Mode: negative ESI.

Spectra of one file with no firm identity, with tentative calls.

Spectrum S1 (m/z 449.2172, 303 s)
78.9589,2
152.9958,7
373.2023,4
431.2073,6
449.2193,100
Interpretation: Best ion formula, uncertain: C24H33O8-. This ion alone may not settle the call.
Peak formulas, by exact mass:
373.2023 = C22H29O5-
431.2073 = C24H31O7-
449.2193 = C24H33O8- precursor

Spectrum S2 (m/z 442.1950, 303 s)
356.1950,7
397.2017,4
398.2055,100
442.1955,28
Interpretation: Ion formula C25H29O7-; adduct and structure open. The selected precursor is its M+1 isotope peak.

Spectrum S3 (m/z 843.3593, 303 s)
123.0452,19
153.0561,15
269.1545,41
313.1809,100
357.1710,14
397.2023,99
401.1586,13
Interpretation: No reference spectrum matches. No formula scored well. Small ions: 153.0561 C8H9O3-, 123.0452 C7H7O2-.

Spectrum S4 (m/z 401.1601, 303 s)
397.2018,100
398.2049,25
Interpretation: Ion formula C22H25O7-; adduct and structure open. This scan alone may not settle the call. Much of the strong signal is not assigned to this ion.

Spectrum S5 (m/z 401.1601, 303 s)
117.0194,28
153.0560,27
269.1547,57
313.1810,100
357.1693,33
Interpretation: C22H25O7-; most likely C22H26O7 as [M-H]-. No structure assigned.
Peak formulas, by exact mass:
117.0194 = C4H5O4-
153.0560 = C8H9O3-
269.1547 = C18H21O2-
313.1810 = C20H25O3-

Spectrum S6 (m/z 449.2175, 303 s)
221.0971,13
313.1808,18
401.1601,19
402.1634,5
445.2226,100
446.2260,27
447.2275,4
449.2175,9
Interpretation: Best ion formula, uncertain: C24H33O8-. This ion alone may not settle the call. Much of the strong signal is not assigned to this ion.

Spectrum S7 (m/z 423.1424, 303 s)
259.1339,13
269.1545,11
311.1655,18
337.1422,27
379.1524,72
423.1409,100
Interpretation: C22H24NaO7-; most likely C22H26O7 as [M+Na-2H]-. No structure assigned. This ion alone may not settle the call.
Peak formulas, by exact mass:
259.1339 = C16H19O3-
269.1545 = C18H21O2-
311.1655 = C20H23O3-
337.1422 = C19H22NaO4-
379.1524 = C21H24NaO5-
423.1409 = C22H24NaO7- precursor

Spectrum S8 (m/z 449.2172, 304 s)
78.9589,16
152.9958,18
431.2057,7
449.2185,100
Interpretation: Best ion formula, uncertain: C24H33O8-. This ion alone may not settle the call.

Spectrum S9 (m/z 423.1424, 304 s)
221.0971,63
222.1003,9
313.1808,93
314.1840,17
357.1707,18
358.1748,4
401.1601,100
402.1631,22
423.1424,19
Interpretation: Ion formula C22H24NaO7-; adduct and structure open. This ion alone may not settle the call. Much of the strong signal is not assigned to this ion.

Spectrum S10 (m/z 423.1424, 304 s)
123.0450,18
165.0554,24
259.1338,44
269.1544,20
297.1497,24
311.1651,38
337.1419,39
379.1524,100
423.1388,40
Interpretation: C22H24NaO7-; most likely C22H26O7 as [M+Na-2H]-. No structure assigned. This ion alone may not settle the call.
Peak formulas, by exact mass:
123.0450 = C7H7O2-
165.0554 = C9H9O3-
259.1338 = C16H19O3-
269.1544 = C18H21O2-
297.1497 = C19H21O3-
311.1651 = C20H23O3-
337.1419 = C19H22NaO4-
379.1524 = C21H24NaO5-
423.1388 = C22H24NaO7- precursor

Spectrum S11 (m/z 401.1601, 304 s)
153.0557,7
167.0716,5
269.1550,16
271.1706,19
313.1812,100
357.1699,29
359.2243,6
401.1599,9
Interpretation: C22H25O7-; most likely C22H26O7 as [M-H]-. No structure assigned.
Peak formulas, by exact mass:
153.0557 = C8H9O3-
167.0716 = C9H11O3-
269.1550 = C18H21O2-
271.1706 = C18H23O2-
313.1812 = C20H25O3-
401.1599 = C22H25O7- precursor

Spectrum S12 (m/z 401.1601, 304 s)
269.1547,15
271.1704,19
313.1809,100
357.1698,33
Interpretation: C22H25O7-; most likely C22H26O7 as [M-H]-. No structure assigned.
Peak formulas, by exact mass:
269.1547 = C18H21O2-
271.1704 = C18H23O2-
313.1809 = C20H25O3-

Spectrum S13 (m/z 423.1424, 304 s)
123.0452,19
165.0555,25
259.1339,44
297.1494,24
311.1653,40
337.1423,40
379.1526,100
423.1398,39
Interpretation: C22H24NaO7-; most likely C22H26O7 as [M+Na-2H]-. No structure assigned. This ion alone may not settle the call.
Peak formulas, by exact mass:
123.0452 = C7H7O2-
165.0555 = C9H9O3-
259.1339 = C16H19O3-
297.1494 = C19H21O3-
311.1653 = C20H23O3-
337.1423 = C19H22NaO4-
379.1526 = C21H24NaO5-
423.1398 = C22H24NaO7- precursor

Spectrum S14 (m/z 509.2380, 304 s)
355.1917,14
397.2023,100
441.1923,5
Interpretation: Best ion formula, uncertain: C26H37O10-. This ion alone may not settle the call.
Peak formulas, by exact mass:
355.1917 = C22H27O4-
397.2023 = C24H29O5-
441.1923 = C25H29O7-

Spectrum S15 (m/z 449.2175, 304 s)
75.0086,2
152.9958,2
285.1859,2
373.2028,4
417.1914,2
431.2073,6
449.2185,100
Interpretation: Best ion formula, uncertain: C24H33O8-.
Peak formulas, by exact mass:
75.0086 = C2H3O3-
285.1859 = C19H25O2-
373.2028 = C22H29O5-
417.1914 = C23H29O7-
431.2073 = C24H31O7-
449.2185 = C24H33O8- precursor

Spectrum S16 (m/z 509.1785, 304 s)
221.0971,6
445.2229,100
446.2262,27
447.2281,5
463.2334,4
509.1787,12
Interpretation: Best ion formula, uncertain: C26H30NaO9-. This ion alone may not settle the call. Much of the strong signal is not assigned to this ion.

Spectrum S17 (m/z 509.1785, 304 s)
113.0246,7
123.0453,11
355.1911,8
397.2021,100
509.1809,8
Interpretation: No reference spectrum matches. Ranked ion formulas (unconfirmed): C24H33N2O6S2- 0.61. Under C24H33N2O6S2-: main product ions: 397.2021 C24H29O5-, 123.0453 C7H7O2-, 113.0246 C5H5O3-.

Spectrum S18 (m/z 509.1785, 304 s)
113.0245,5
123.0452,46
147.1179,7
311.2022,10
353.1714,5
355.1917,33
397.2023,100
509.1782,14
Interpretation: Best ion formula, uncertain: C26H30NaO9-. This ion alone may not settle the call.
Peak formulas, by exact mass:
113.0245 = C5H5O3-
123.0452 = C7H7O2-
147.1179 = C11H15-
311.2022 = C21H27O2-
355.1917 = C22H27O4-
397.2023 = C24H29O5-
509.1782 = C26H30NaO9- precursor

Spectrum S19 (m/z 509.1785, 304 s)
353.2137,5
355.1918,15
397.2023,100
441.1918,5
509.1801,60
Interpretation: C26H30NaO9-; most likely C25H30O7 as [M-H+HCOONa]-. No structure assigned. This ion alone may not settle the call.
Peak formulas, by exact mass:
355.1918 = C22H27O4-
397.2023 = C24H29O5-
441.1918 = C25H29O7-
509.1801 = C26H30NaO9- precursor

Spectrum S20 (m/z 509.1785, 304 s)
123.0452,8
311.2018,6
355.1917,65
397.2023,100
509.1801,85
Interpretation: C26H30NaO9-; most likely C25H30O7 as [M-H+HCOONa]-. No structure assigned. This ion alone may not settle the call.
Peak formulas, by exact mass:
123.0452 = C7H7O2-
311.2018 = C21H27O2-
355.1917 = C22H27O4-
397.2023 = C24H29O5-
509.1801 = C26H30NaO9- precursor

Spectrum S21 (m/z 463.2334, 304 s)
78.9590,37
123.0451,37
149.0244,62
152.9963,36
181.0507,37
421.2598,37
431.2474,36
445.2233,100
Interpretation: Best ion formula, uncertain: C25H35O8-.
Peak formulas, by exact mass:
123.0451 = C7H7O2-
149.0244 = C8H5O3-
181.0507 = C9H9O4-
445.2233 = C25H33O7-
Chance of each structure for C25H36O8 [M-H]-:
Erinacine G, CC(C)C(=O)CCC1(C)CCC2(C)C(CC=C3C(O)C4(O)COC5OC2C3C5(O)C4O)C1=O (0.14)
not listed (0.86)

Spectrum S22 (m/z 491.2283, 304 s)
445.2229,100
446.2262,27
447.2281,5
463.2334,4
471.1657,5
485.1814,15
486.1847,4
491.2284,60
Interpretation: Best ion formula, uncertain: C26H35O9-.
Peak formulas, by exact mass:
445.2229 = C25H33O7-
463.2334 = C25H35O8-
491.2284 = C26H35O9- precursor

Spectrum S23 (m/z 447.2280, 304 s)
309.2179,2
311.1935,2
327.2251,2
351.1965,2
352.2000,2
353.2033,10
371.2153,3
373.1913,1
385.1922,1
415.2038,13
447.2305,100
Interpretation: Best ion formula, uncertain: C25H33O7-. The selected precursor is its M+2 isotope peak.

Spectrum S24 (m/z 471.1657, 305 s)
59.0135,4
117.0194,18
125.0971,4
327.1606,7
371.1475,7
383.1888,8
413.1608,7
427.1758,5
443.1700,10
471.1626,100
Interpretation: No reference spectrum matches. No formula scored well. Precursor loses CO to 443.1700, CO2 to 427.1758. Small ions: 125.0971 C8H13O-, 117.0194 C4H5O4-, 59.0135 C2H3O2-.

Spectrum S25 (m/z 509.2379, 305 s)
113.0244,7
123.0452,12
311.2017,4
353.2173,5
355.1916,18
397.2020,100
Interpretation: Best ion formula, uncertain: C26H37O10-. This ion alone may not settle the call.
Peak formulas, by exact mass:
113.0244 = C5H5O3-
123.0452 = C7H7O2-
311.2017 = C21H27O2-
355.1916 = C22H27O4-
397.2020 = C24H29O5-

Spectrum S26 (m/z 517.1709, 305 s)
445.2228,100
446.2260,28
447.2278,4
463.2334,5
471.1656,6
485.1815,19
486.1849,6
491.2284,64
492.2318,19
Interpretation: Ion formula C26H29O11-; adduct and structure open. This scan alone may not settle the call. Much of the strong signal is not assigned to this ion.

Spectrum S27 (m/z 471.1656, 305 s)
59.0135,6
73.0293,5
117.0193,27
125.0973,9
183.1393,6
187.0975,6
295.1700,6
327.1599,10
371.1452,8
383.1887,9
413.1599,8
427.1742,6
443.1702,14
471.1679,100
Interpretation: Best ion formula, uncertain: C25H27O9-.
Peak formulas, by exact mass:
59.0135 = C2H3O2-
73.0293 = C3H5O2-
117.0193 = C4H5O4-
125.0973 = C8H13O-
183.1393 = C11H19O2-
187.0975 = C9H15O4-
295.1700 = C20H23O2-
327.1599 = C20H23O4-
413.1599 = C23H25O7-
443.1702 = C24H27O8-
471.1679 = C25H27O9- precursor

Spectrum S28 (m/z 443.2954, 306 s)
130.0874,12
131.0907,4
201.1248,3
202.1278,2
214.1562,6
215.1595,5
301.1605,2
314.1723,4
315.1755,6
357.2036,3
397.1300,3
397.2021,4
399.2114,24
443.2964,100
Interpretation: Best ion formula, uncertain: C22H40N3O6-. The selected precursor is its M+1 isotope peak.

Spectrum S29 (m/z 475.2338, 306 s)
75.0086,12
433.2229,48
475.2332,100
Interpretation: Ion formula C26H35O8-; adduct and structure open. This scan alone may not settle the call.
Peak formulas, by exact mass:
75.0086 = C2H3O3-
433.2229 = C24H33O7-
475.2332 = C26H35O8- precursor
